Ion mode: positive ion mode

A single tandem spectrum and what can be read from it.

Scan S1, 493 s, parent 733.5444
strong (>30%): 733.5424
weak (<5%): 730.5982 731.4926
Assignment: Ion formula probably C38H78NaO11+. Another ion of the same compound would help confirm this.
